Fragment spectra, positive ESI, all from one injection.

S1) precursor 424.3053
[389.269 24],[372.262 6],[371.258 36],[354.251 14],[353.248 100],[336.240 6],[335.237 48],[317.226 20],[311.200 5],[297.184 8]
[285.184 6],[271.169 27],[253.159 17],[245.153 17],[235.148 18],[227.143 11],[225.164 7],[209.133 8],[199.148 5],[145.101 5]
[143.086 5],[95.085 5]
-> [M+NH4]+ of C24H38O5; best candidate, uncertain: 7-Ketodeoxycholic acid, CC(CCC(=O)O)C1CCC2C3C(=O)CC4CC(O)CCC4(C)C3CC(O)C12C. Likely class: Steroids and steroid derivatives. (p = 0.67). It comes off at 4.6 min.
Possible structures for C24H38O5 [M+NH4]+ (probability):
- 7-Ketodeoxycholic acid, CC(CCC(=O)O)C1CCC2C3C(=O)CC4CC(O)CCC4(C)C3CC(O)C12C, p=67%
- not listed, p=33%
Annotated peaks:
- 389.269: C24H37O4+ (loss of H2O + NH3)
- 371.258: C24H35O3+ (loss of 2 H2O + NH3)
- 353.248: C24H33O2+ (loss of H9NO3)
- 335.237: C24H31O+ (loss of H11NO4)
- 311.200: C21H27O2+ (loss of C3H15NO3)
- 227.143: C16H19O+ (loss of C8H23NO4)
- 225.164: C17H21+ (loss of C7H21NO5)
- 209.133: C16H17+
- 199.148: C15H19+
- 145.101: C11H13+
- 143.086: C11H11+
- 95.085: C7H11+

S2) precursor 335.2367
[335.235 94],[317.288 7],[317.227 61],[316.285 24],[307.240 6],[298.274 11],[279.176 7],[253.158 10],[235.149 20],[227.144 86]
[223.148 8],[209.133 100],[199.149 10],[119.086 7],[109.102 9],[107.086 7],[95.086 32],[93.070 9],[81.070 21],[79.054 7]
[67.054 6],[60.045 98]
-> Precursor loses H2O to 317.227. Low-mass fragments fit 119.086 C9H11+, 109.102 C8H13+, 107.086 C8H11+, 95.086 C7H11+, 93.070 C7H9+, 81.070 C6H9+, 79.054 C6H7+, 67.054 C5H7+, 60.045 C2H6NO+. It comes off at 4.6 min.

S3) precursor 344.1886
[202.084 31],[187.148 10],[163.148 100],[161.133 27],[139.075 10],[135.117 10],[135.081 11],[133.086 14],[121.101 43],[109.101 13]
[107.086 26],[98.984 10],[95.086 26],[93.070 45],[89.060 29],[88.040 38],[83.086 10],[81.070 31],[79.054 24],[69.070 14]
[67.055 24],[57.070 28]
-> Ion C17H30NO4S+, likely [M+H]+ of C17H29NO4S; structure open. (p = 0.70). It comes off at 4.6 min.
Annotated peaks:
- 187.148: C14H19+ (loss of C3H11NO4S)
- 163.148: C12H19+ (loss of C5H11NO4S)
- 161.133: C12H17+ (loss of C5H13NO4S)
- 139.075: C8H11O2+
- 135.117: C10H15+
- 135.081: C9H11O+
- 121.101: C9H13+
- 109.101: C8H13+
- 107.086: C8H11+
- 95.086: C7H11+
- 93.070: C7H9+
- 88.040: C3H6NO2+
- 83.086: C6H11+
- 81.070: C6H9+
- 79.054: C6H7+
- 69.070: C5H9+
- 67.055: C5H7+
- 57.070: C4H9+

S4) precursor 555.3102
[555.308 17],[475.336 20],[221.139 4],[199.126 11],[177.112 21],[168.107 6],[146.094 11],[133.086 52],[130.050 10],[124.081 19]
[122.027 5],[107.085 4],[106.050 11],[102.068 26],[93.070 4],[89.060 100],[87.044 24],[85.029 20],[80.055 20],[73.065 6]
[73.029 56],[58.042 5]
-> Low-mass fragments fit 133.086 C6H13O3+, 130.050 C5H8NO3+, 106.050 C3H8NO3+, 89.060 C4H9O2+, 87.044 C4H7O2+, 85.029 C4H5O2+, 73.065 C4H9O+, 73.029 C3H5O2+. Possible markers: 133.086 (polyethylene glycol unit), 89.060 (polyethylene glycol unit). It comes off at 4.7 min.

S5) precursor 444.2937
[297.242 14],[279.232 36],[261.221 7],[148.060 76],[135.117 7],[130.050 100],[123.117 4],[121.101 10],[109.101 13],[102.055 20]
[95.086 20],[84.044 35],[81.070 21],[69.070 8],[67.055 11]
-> Tentatively 2-(17-carboxyheptadecanoylamino)pentanedioic acid, O=C(O)CCCCCCCCCCCCCCCCC(=O)NC(CCC(=O)O)C(=O)O or a related isomer (C23H41NO7, [M+H]+). Likely class: Carboxylic acids and derivatives. (p = 0.52). It comes off at 4.7 min.
Possible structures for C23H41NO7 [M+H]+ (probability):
- 2-(17-carboxyheptadecanoylamino)pentanedioic acid, O=C(O)CCCCCCCCCCCCCCCCC(=O)NC(CCC(=O)O)C(=O)O, p=17%
- O=C(O)CCC(NC(=O)CCCCCCCC1OC1CCCCCCCCO)C(=O)O (in silico), p=5%
- CCCCCCC(O)CC1OC1CCCCCCCC(=O)NC(CCC(=O)O)C(=O)O (in silico), p=4%
- not listed, p=74%
Annotated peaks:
- 297.242: C18H33O3+ (loss of C5H9NO4)
- 279.232: C18H31O2+ (loss of C5H11NO5)
- 261.221: C18H29O+ (loss of C5H13NO6)
- 148.060: C5H10NO4+
- 135.117: C10H15+
- 130.050: C5H8NO3+
- 123.117: C9H15+
- 121.101: C9H13+
- 109.101: C8H13+
- 102.055: C4H8NO2+
- 95.086: C7H11+
- 84.044: C4H6NO+
- 81.070: C6H9+
- 69.070: C5H9+
- 67.055: C5H7+

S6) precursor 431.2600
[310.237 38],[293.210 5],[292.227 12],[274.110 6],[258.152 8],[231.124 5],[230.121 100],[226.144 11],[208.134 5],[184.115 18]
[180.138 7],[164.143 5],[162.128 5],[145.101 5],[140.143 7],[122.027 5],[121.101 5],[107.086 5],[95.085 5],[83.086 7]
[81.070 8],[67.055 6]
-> Low-mass fragments fit 162.128 C11H16N+, 140.143 C9H18N+, 121.101 C9H13+, 107.086 C8H11+, 95.085 C7H11+, 83.086 C6H11+, 81.070 C6H9+, 67.055 C5H7+. It comes off at 4.7 min.

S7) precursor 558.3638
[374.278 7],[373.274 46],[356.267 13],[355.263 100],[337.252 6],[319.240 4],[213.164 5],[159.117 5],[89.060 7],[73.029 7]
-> Ion formula probably C29H52NO9+. Much of the strong signal is not assigned to this ion. It comes off at 4.7 min.

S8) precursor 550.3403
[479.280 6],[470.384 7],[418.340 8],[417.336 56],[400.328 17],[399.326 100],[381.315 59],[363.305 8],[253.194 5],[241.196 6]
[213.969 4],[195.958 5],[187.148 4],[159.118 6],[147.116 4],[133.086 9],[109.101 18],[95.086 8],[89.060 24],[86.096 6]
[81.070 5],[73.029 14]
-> Ion C27H52NO8S+, likely [M+NH4]+ of C27H48O8S; structure open. It comes off at 4.7 min.

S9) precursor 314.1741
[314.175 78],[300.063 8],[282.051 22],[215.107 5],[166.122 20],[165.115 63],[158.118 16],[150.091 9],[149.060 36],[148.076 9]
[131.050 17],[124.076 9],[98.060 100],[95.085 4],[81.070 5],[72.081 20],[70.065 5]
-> Ion formula probably C19H24NO3+. (p = 0.81). It comes off at 4.7 min.
Annotated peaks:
- 314.175: C19H24NO3+ (precursor)
- 215.107: C14H15O2+ (loss of C5H9NO)
- 166.122: C10H16NO+ (loss of C9H8O2)
- 165.115: C10H15NO+•
- 158.118: C8H16NO2+ (loss of C11H8O)
- 150.091: C9H12NO+ (loss of C10H12O2)
- 149.060: C9H9O2+ (loss of C10H15NO)
- 148.076: C9H10NO+ (loss of C10H14O2)
- 131.050: C9H7O+ (loss of C10H17NO2)
- 124.076: C7H10NO+ (loss of C12H14O2)
- 98.060: C5H8NO+
- 95.085: C7H11+
- 81.070: C6H9+
- 72.081: C4H10N+
- 70.065: C4H8N+

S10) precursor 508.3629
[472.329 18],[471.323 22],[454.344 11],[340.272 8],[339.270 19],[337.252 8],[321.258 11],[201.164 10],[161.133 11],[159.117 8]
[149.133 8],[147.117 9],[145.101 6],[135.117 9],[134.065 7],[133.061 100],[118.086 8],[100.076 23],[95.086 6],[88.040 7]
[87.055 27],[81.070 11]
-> The ion is C29H50NO6+. A better scan would help confirm this. Much of the strong signal is not assigned to this ion. It comes off at 4.7 min.

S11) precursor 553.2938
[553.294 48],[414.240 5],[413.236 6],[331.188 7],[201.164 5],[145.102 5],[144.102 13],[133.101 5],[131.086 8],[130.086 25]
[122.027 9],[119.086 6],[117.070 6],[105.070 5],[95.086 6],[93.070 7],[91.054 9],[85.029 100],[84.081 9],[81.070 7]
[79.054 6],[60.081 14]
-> Ranked ion formulas (unconfirmed): C28H45N2O7S+ (96% of fragment height). Assuming C28H45N2O7S+: main product ions: 413.236 C22H37O5S+, 201.164 C15H21+, 145.102 C11H13+, 144.102 C7H14NO2+, 133.101 C10H13+, 131.086 C10H11+, 130.086 C6H12NO2+, 122.027 C3H8NO2S+, 119.086 C9H11+, 117.070 C9H9+, 105.070 C8H9+, 95.086 C7H11+, 93.070 C7H9+, 91.054 C7H7+, 85.029 C4H5O2+, 84.081 C5H10N+, 81.070 C6H9+, 79.054 C6H7+, 60.081 C3H10N+. It comes off at 4.7 min.

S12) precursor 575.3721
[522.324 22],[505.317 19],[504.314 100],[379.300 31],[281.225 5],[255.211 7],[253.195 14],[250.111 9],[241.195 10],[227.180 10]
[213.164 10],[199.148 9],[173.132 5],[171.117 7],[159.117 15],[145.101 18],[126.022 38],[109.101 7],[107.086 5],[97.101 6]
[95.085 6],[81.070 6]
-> Tentatively CC(CCCC(C)C1CCC2C3C(O)CC4CC(O)CCC4(C)C3CC(O)C12C)C(=O)NCCS(=O)(=O)O or a related isomer (C29H51NO7S, [M+NH4]+). Likely class: Steroids and steroid derivatives. (p = 0.52). It comes off at 4.7 min.
Possible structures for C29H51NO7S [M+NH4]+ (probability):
- CC(CCCC(C)C1CCC2C3C(O)CC4CC(O)CCC4(C)C3CC(O)C12C)C(=O)NCCS(=O)(=O)O, p=27%
- CC(CCCC(C)C1CCC2C3C(O)CC4CC(O)CC(O)C4(C)C3CCC12C)C(=O)NCCS(=O)(=O)O, p=3%
- not listed, p=70%
Annotated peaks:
- 522.324: C29H48NO5S+ (loss of 2 H2O + NH3)
- 504.314: C29H46NO4S+ (loss of H9NO3)
- 281.225: C21H29+
- 255.211: C19H27+
- 253.195: C19H25+
- 250.111: C10H20NO4S+
- 241.195: C18H25+
- 227.180: C17H23+
- 213.164: C16H21+
- 199.148: C15H19+
- 173.132: C13H17+
- 171.117: C13H15+
- 159.117: C12H15+
- 145.101: C11H13+
- 126.022: C2H8NO3S+
- 109.101: C8H13+
- 107.086: C8H11+
- 97.101: C7H13+
- 95.085: C7H11+
- 81.070: C6H9+

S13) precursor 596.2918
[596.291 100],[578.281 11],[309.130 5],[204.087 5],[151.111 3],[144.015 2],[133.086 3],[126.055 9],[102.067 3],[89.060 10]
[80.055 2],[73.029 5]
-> Precursor loses H2O to 578.281. Low-mass fragments fit 133.086 C6H13O3+, 126.055 C6H8NO2+, 89.060 C4H9O2+, 73.029 C3H5O2+. Possible markers: 133.086 (polyethylene glycol unit), 89.060 (polyethylene glycol unit). It comes off at 4.7 min.

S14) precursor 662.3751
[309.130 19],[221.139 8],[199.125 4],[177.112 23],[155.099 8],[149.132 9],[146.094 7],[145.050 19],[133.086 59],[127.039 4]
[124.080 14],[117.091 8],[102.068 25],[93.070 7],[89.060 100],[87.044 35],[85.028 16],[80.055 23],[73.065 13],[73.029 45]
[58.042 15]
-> Low-mass fragments fit 149.132 C11H17+, 145.050 C6H9O4+, 133.086 C6H13O3+, 117.091 C6H13O2+, 93.070 C7H9+, 89.060 C4H9O2+, 87.044 C4H7O2+, 85.028 C4H5O2+, 73.065 C4H9O+, 73.029 C3H5O2+. Possible markers: 133.086 (polyethylene glycol unit), 89.060 (polyethylene glycol unit). It comes off at 4.8 min.

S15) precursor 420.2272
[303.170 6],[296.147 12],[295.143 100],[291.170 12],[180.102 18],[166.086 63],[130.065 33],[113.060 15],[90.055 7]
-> Ion formula probably C25H30N3O3+. (p = 0.61). It comes off at 4.8 min.
Annotated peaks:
- 303.170: C17H23N2O3+ (loss of C8H7N)
- 295.143: C18H19N2O2+ (loss of C7H11NO)
- 291.170: C16H23N2O3+ (loss of C9H7N)
- 180.102: C10H14NO2+
- 166.086: C9H12NO2+
- 130.065: C9H8N+
- 113.060: C6H9O2+
- 90.055: C3H8NO2+

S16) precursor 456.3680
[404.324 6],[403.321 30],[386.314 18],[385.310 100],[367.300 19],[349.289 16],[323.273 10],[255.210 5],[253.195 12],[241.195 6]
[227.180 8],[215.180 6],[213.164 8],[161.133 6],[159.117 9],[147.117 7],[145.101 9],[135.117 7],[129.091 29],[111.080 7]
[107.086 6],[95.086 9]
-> Tentatively CC(O)C(O)CCC(C)C1CCC2C3C(O)CC4CC(O)CCC4(C)C3CC(O)C12C or a related isomer (C26H46O5, [M+NH4]+). Likely class: Steroids and steroid derivatives. (p = 0.52). It comes off at 4.8 min.
Possible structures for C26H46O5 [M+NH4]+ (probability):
- CC(O)C(O)CCC(C)C1CCC2C3C(O)CC4CC(O)CCC4(C)C3CC(O)C12C, p=22%
- CC(CCC(O)CCO)C1CCC2C3C(O)CC4CC(O)CCC4(C)C3CC(O)C12C, p=13%
- not listed, p=65%
Annotated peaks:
- 403.321: C26H43O3+ (loss of 2 H2O + NH3)
- 385.310: C26H41O2+ (loss of H9NO3)
- 367.300: C26H39O+ (loss of H11NO4)
- 323.273: C24H35+ (loss of C2H15NO5)
- 241.195: C18H25+
- 227.180: C17H23+
- 215.180: C16H23+
- 213.164: C16H21+
- 161.133: C12H17+
- 159.117: C12H15+
- 147.117: C11H15+
- 145.101: C11H13+
- 135.117: C10H15+
- 129.091: C7H13O2+
- 111.080: C7H11O+
- 107.086: C8H11+
- 95.086: C7H11+

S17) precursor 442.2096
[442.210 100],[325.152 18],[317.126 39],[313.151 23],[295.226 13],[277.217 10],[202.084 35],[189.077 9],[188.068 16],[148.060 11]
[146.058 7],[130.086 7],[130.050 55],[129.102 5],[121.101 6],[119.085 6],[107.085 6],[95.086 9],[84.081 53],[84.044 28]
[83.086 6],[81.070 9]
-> Ion C25H29N3NaO3+, likely [M+Na]+ of C25H29N3O3; structure open. (p = 0.75). It comes off at 4.8 min.
Annotated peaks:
- 442.210: C25H29N3NaO3+ (precursor)
- 325.152: C17H22N2NaO3+ (loss of C8H7N)
- 317.126: C18H18N2NaO2+ (loss of C7H11NO)
- 313.151: C16H22N2NaO3+ (loss of C9H7N)
- 202.084: C10H13NNaO2+
- 189.077: C9H12NNaO2+•
- 188.068: C9H11NNaO2+
- 146.058: C7H9NNaO+
- 130.086: C6H12NO2+
- 130.050: C5H8NO3+
- 129.102: C6H13N2O+
- 121.101: C9H13+
- 119.085: C9H11+
- 107.085: C8H11+
- 95.086: C7H11+
- 84.081: C5H10N+
- 84.044: C4H6NO+
- 83.086: C6H11+
- 81.070: C6H9+

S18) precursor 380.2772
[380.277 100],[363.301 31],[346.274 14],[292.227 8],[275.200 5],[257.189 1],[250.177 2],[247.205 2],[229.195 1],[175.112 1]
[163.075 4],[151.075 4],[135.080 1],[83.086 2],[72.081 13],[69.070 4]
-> The ion is C20H39NNaO4+. This ion alone may not settle the call. It comes off at 4.8 min.

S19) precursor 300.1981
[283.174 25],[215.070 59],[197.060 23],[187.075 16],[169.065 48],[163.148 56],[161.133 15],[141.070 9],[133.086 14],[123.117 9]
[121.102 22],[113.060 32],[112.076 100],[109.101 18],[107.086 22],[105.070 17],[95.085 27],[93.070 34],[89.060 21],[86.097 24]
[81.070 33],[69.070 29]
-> Ion formula probably C16H30NO2S+. (p = 0.78). It comes off at 4.8 min.
Annotated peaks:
- 283.174: C16H27O2S+ (loss of NH3)
- 163.148: C12H19+ (loss of C4H11NO2S)
- 161.133: C12H17+ (loss of C4H13NO2S)
- 141.070: C11H9+ (loss of C5H21NO2S)
- 123.117: C9H15+ (loss of C7H15NO2S)
- 121.102: C9H13+ (loss of C7H17NO2S)
- 113.060: C6H9O2+ (loss of C10H21NS)
- 112.076: C6H10NO+ (loss of C10H20OS)
- 109.101: C8H13+ (loss of C8H17NO2S)
- 107.086: C8H11+ (loss of C8H19NO2S)
- 105.070: C8H9+ (loss of C8H21NO2S)
- 95.085: C7H11+
- 93.070: C7H9+
- 86.097: C5H12N+
- 81.070: C6H9+
- 69.070: C5H9+

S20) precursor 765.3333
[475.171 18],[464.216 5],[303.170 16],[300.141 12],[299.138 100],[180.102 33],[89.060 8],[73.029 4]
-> Ion C39H49N4O12+, likely [M+H]+ of C39H48N4O12; structure open. Likely class: Tetrapyrroles and derivatives. (p = 0.73). It comes off at 4.9 min.
Annotated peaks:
- 475.171: C23H27N2O9+
- 303.170: C17H23N2O3+
- 299.138: C17H19N2O3+
- 180.102: C10H14NO2+
- 89.060: C4H9O2+
- 73.029: C3H5O2+

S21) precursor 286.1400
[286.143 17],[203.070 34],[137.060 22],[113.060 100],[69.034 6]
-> Low-mass fragments fit 113.060 C6H9O2+, 69.034 C4H5O+. Ranked ion formulas (unconfirmed): C12H20N3O5+ (78% of fragment height). It comes off at 4.9 min.

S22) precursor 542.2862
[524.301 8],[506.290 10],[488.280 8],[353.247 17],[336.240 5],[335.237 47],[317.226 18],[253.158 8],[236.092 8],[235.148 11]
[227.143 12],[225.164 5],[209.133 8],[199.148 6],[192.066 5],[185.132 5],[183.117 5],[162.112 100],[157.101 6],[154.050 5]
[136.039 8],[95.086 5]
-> Low-mass fragments fit 162.112 C7H16NO3+, 157.101 C12H13+. Ranked ion formulas (unconfirmed): C29H40N3O7+ (87% of fragment height). It comes off at 4.9 min.

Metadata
Organism or sample type: Homo sapiens
Acquired on: Q Exactive
Preparation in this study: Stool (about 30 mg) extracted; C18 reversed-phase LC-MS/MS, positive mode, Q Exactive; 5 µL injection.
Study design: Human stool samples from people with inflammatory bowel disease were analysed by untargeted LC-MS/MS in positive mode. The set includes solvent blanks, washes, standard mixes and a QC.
Clinical group: inflammatory bowel disease
Material: feces
Method: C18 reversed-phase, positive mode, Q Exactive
Project: SEED - Hyperbaric
Accession: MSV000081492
